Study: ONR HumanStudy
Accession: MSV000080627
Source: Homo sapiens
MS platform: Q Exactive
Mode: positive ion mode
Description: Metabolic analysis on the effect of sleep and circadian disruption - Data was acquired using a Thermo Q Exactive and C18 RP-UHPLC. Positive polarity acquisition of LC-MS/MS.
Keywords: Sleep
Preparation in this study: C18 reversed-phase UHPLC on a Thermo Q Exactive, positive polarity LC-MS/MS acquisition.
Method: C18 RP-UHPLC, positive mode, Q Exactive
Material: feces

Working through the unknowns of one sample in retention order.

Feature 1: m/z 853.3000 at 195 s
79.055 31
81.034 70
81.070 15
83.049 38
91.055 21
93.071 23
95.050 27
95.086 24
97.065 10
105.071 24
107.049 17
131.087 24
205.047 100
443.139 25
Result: Fragments with one fitting formula: 105.071 C8H9+, 95.086 C7H11+, 95.050 C6H7O+, 93.071 C7H9+, 79.055 C6H7+.

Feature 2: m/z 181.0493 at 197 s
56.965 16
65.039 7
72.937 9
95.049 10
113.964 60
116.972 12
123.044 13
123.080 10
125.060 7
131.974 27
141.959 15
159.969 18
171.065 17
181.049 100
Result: Neutral losses: C3H2O3 to 95.049. Peaks explained: 125.060 C7H9O2+, 123.044 C7H7O2+, 95.049 C6H7O+, 65.039 C5H5+. Composition C9H9O4+; not identified further. Much of the strong signal is not assigned to this ion.

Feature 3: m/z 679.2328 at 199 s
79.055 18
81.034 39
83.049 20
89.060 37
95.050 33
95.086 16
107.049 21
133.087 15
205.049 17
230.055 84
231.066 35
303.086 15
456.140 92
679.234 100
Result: Ion C34H40NaO13+, likely [M+Na]+ of C34H40O13; structure open. This ion alone may not settle the call. Confidence 0.79.

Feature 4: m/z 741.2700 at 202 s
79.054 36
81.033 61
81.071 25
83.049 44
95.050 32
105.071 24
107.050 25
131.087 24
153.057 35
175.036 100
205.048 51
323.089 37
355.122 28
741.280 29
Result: Fragments with one fitting formula: 107.050 C7H7O+, 105.071 C8H9+, 95.050 C6H7O+, 81.071 C6H9+, 79.054 C6H7+. Ranked ion formulas (unconfirmed): C33H45N2O17+ (95% of fragment height).

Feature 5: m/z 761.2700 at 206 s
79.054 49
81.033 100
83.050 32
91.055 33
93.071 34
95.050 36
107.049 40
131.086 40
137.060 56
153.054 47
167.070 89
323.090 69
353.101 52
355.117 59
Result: Fragments with one fitting formula: 131.086 C10H11+, 95.050 C6H7O+, 93.071 C7H9+, 91.055 C7H7+, 79.054 C6H7+. Commonly read as 91.055 (benzyl or tropylium), though other structures fit.

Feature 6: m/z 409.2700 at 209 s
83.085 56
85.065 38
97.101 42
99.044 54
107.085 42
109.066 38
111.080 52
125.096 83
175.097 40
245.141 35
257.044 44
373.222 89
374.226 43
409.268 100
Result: Ion formula probably C22H37N2O5+. This ion alone may not settle the call. Confidence 0.54.

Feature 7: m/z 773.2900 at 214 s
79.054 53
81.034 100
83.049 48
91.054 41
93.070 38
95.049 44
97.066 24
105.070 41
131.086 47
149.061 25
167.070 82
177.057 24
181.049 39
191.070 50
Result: Fragments with one fitting formula: 131.086 C10H11+, 105.070 C8H9+, 93.070 C7H9+, 91.054 C7H7+, 79.054 C6H7+. Commonly read as 91.054 (benzyl or tropylium), though other structures fit.

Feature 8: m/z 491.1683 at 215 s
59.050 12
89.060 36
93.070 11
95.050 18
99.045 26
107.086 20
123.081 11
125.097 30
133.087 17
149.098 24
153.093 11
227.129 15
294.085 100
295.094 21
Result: Fragments with one fitting formula: 107.086 C8H11+, 99.045 C5H7O2+, 93.070 C7H9+, 89.060 C4H9O2+, 59.050 C3H7O+. Commonly read as 89.060 (polyethylene glycol unit), though other structures fit.

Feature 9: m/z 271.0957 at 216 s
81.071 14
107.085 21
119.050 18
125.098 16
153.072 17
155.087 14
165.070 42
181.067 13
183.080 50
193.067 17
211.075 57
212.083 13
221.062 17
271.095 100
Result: Neutral losses: C2H4O2 to 211.075. Assigned ions: 211.075 C14H11O2+, 183.080 C13H11O+, 165.070 C13H9+. [M+H]+ of C16H14O4; a weak lead is COc1cc(C=Cc2ccc(O)c(C=O)c2)ccc1O or something close to it. Confidence 0.50.
Chance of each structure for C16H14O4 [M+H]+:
  COc1cc(C=Cc2ccc(O)c(C=O)c2)ccc1O: 0.12
  COc1cc(C=Cc2ccc(O)cc2)cc(C=O)c1O (in silico): 0.05
  something else: 0.83

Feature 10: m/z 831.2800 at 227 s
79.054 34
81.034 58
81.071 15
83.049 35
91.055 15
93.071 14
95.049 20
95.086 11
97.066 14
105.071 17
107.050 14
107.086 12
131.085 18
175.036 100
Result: Fragments with one fitting formula: 131.085 C10H11+, 105.071 C8H9+, 91.055 C7H7+, 81.071 C6H9+, 79.054 C6H7+.

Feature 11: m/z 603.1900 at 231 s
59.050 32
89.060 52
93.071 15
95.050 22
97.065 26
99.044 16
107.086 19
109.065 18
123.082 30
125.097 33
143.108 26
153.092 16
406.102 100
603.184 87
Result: Fragments with one fitting formula: 125.097 C8H13O+, 123.082 C8H11O+, 97.065 C6H9O+, 89.060 C4H9O2+, 59.050 C3H7O+. Commonly read as 89.060 (polyethylene glycol unit), though other structures fit.

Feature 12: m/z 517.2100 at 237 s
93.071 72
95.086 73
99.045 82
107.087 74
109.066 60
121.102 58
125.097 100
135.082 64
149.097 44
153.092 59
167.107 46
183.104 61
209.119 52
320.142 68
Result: Fragments with one fitting formula: 109.066 C7H9O+, 107.087 C8H11+, 99.045 C5H7O2+, 95.086 C7H11+, 93.071 C7H9+.

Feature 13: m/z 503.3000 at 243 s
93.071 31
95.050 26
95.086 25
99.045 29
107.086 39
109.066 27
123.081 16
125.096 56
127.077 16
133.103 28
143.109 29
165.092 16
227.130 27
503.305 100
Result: Fragments with one fitting formula: 109.066 C7H9O+, 107.086 C8H11+, 99.045 C5H7O2+, 95.050 C6H7O+, 93.071 C7H9+.

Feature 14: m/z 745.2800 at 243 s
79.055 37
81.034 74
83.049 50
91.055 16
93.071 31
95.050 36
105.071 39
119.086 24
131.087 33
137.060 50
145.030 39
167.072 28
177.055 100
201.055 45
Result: Fragments with one fitting formula: 119.086 C9H11+, 105.071 C8H9+, 95.050 C6H7O+, 93.071 C7H9+, 79.055 C6H7+.

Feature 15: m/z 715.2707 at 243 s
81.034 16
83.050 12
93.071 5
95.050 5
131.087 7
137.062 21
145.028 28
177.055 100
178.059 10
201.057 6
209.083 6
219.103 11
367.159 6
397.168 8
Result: Fragments with one fitting formula: 131.087 C10H11+, 93.071 C7H9+, 81.034 C5H5O+.

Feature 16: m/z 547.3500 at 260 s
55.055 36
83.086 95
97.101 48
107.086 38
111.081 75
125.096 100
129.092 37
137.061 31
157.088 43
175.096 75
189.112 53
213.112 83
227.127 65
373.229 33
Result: Fragments with one fitting formula: 107.086 C8H11+, 97.101 C7H13+, 83.086 C6H11+, 55.055 C4H7+. Ranked ion formulas (unconfirmed): C27H52N2O7P+ (91% of fragment height).

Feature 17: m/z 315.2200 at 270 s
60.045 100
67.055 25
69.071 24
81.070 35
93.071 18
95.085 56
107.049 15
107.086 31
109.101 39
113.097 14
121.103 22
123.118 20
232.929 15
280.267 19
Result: Fragments with one fitting formula: 109.101 C8H13+, 107.086 C8H11+, 95.085 C7H11+, 81.070 C6H9+, 60.045 C2H6NO+.

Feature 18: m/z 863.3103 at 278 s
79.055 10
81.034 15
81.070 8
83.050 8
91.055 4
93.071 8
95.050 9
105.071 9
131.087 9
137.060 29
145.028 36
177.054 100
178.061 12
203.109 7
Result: Fragments with one fitting formula: 105.071 C8H9+, 95.050 C6H7O+, 83.050 C5H7O+, 81.070 C6H9+, 79.055 C6H7+.

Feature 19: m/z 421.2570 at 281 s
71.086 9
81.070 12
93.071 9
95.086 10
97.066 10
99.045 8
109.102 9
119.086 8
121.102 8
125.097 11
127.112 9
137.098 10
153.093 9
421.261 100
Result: Fragment formulas: 125.097 C8H13O+, 81.070 C6H9+. Ion formula probably C24H37O6+. Confidence 0.57.
Chance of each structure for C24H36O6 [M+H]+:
  CCCC(=O)OC1CC2C(C)(C)CCCC2(C)C2CCC3C(=O)OC4OC(O)C12C43: 0.14
  something else: 0.86

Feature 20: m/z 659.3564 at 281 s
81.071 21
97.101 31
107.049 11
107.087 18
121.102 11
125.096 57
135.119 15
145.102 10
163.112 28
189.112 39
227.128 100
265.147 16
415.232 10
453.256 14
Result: Fragments with one fitting formula: 145.102 C11H13+, 121.102 C9H13+, 107.087 C8H11+, 97.101 C7H13+, 81.071 C6H9+.

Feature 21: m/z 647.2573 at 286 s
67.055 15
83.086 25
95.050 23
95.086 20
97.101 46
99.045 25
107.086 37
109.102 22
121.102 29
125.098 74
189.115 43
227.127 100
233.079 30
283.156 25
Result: Fragments with one fitting formula: 121.102 C9H13+, 107.086 C8H11+, 99.045 C5H7O2+, 97.101 C7H13+, 83.086 C6H11+.

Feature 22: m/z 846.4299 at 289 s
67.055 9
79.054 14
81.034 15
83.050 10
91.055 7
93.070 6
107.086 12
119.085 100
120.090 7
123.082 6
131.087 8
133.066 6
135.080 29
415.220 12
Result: Fragments with one fitting formula: 119.085 C9H11+, 107.086 C8H11+, 83.050 C5H7O+, 81.034 C5H5O+, 79.054 C6H7+.

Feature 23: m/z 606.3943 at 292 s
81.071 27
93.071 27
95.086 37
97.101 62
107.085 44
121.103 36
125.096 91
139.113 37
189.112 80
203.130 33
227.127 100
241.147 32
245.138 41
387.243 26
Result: Fragments with one fitting formula: 107.085 C8H11+, 97.101 C7H13+, 95.086 C7H11+, 93.071 C7H9+, 81.071 C6H9+.

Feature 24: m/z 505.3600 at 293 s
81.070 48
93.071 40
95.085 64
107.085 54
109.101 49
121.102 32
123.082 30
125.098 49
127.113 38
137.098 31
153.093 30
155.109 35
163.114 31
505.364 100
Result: Fragments with one fitting formula: 109.101 C8H13+, 107.085 C8H11+, 95.085 C7H11+, 93.071 C7H9+, 81.070 C6H9+.

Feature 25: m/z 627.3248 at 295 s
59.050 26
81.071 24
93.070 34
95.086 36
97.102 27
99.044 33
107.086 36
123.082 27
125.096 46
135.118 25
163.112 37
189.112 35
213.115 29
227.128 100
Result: Fragments with one fitting formula: 123.082 C8H11O+, 107.086 C8H11+, 97.102 C7H13+, 95.086 C7H11+, 93.070 C7H9+.

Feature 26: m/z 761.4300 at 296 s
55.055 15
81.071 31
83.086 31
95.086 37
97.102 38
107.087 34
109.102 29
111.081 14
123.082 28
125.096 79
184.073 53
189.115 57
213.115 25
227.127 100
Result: Fragments with one fitting formula: 107.087 C8H11+, 97.102 C7H13+, 95.086 C7H11+, 83.086 C6H11+, 81.071 C6H9+.

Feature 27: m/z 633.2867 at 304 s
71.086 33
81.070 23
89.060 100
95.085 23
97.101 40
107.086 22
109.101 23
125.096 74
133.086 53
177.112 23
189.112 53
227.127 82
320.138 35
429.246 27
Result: Ion formula probably C34H41N4O8+. The call may need more than this one scan. Confidence 0.58.

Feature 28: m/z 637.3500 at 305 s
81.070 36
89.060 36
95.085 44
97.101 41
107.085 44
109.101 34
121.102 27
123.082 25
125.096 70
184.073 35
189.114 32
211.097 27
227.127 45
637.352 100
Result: Fragments with one fitting formula: 107.085 C8H11+, 97.101 C7H13+, 95.085 C7H11+, 89.060 C4H9O2+, 81.070 C6H9+. Commonly read as 89.060 (polyethylene glycol unit), though other structures fit.

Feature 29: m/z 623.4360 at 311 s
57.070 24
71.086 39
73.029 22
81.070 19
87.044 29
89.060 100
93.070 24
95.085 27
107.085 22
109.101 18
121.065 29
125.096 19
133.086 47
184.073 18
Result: Fragments with one fitting formula: 95.085 C7H11+, 89.060 C4H9O2+, 87.044 C4H7O2+, 71.086 C5H11+, 57.070 C4H9+. Commonly read as 89.060 (polyethylene glycol unit), though other structures fit. Ranked ion formulas (unconfirmed): C32H63O11+ (96% of fragment height).
